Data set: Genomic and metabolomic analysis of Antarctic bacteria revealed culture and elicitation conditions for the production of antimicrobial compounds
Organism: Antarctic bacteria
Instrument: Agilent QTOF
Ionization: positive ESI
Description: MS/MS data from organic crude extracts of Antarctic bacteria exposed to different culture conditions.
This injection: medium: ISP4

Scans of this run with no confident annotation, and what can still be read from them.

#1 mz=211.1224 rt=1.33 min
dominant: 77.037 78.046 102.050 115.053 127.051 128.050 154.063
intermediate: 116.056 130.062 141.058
Ion C14H15N2+, likely [M+H]+ of C14H14N2; structure open. A better scan would help confirm this.
Assigned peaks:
128.050: C9H6N+ (loss of C5H9N)
115.053: C9H7+ (loss of C5H8N2)
77.037: C6H5+

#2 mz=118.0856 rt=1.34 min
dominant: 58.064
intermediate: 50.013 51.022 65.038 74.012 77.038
Tentative composition C5H12NO2+.
Assigned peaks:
65.038: C5H5+ (loss of 2 H2O + NH3)
58.064: C3H8N+ (loss of C2H4O2)
51.022: C4H3+ (loss of CH9NO2)

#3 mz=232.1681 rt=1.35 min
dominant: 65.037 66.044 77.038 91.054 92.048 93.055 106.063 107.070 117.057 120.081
Tentative composition C15H22NO+.
Assigned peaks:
120.081: C8H10N+
106.063: C7H8N+
92.048: C6H6N+
91.054: C7H7+
77.038: C6H5+
65.037: C5H5+

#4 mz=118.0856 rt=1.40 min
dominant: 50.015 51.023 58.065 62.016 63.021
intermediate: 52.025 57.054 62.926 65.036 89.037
Tentative composition C5H12NO2+.
Assigned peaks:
58.065: C3H8N+ (loss of C2H4O2)
51.023: C4H3+ (loss of CH9NO2)

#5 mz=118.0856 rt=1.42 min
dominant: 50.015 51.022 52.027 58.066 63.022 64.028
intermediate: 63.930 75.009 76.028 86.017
Composition C5H12NO2+; not identified further. A better scan would help confirm this.

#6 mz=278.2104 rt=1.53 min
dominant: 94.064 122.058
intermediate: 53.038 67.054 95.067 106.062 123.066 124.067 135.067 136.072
Ion C17H28NO2+, likely [M+H]+ of C17H27NO2; structure open.
Assigned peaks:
94.064: C6H8N+
67.054: C5H7+
53.038: C4H5+
Chance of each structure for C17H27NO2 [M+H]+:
CC(=O)CCCCCCCCCc1nc(C)ccc1O (in silico): 11%
4-decyl-1-methylpyridin-1-ium-3-carboxylate, CCCCCCCCCCc1cc[n+](C)cc1C(=O)[O-]: 4%
other: 85%

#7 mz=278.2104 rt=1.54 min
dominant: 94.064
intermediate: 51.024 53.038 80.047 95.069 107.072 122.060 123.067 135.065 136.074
Ion C17H28NO2+, likely [M+H]+ of C17H27NO2; structure open.
Assigned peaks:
136.074: C8H10NO+
122.060: C7H8NO+
94.064: C6H8N+
53.038: C4H5+
51.024: C4H3+
Chance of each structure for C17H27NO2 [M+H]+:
CC(=O)CCCCCCCCCc1nc(C)ccc1O (in silico): 11%
4-decyl-1-methylpyridin-1-ium-3-carboxylate, CCCCCCCCCCc1cc[n+](C)cc1C(=O)[O-]: 4%
other: 85%

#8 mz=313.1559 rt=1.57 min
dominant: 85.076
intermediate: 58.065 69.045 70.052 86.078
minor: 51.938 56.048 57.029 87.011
By mass alone: 85.076 C4H9N2+, 69.045 C3H5N2+, 58.065 C3H8N+. Formula candidates: C15H25N2O3S+ (score 0.19, explains 80%); C18H21N2O3+ (score 0.09, explains 77%).
